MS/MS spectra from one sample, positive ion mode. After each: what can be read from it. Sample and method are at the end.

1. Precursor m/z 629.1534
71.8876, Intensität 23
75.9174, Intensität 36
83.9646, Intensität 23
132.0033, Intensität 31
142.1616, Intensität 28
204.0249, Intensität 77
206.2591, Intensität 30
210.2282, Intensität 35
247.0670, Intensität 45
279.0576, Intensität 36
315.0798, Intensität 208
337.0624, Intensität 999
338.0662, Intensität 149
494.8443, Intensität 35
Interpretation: Formula candidates: C27H33O15S+ 0.11. RT 4.2 min.

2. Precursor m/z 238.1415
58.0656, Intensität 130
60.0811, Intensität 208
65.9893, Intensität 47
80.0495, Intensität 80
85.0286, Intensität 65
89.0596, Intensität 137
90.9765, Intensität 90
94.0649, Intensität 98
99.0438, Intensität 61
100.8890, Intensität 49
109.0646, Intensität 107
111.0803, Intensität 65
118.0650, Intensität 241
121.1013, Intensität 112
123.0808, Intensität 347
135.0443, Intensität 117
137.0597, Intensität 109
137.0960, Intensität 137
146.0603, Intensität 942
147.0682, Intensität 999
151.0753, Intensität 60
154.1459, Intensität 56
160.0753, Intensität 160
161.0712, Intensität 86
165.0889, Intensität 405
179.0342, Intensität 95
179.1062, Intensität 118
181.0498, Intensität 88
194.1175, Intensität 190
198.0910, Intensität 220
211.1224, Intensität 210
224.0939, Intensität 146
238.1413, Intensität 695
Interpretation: The ion is C11H21NNaO3+. Another ion of the same compound would help confirm this. RT 4.2 min.

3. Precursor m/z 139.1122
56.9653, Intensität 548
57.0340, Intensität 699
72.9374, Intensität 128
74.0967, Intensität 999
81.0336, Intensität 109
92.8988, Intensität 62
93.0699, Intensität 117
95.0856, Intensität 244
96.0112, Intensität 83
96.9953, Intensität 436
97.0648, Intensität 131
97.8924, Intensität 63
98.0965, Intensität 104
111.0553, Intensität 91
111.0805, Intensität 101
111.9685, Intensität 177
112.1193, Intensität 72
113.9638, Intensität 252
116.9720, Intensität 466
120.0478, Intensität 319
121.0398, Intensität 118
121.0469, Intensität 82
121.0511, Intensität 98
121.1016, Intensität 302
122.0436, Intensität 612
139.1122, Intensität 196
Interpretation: The ion is C9H15O+. May be an in-source fragment. Some main peaks are unassigned, so the spectrum may be mixed. RT 4.2 min.

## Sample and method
Organism: Rattus norvegicus
Mass spectrometer: Q Exactive
Sex: male
Project: Nicotine Feeding Response Metabolomics
Repository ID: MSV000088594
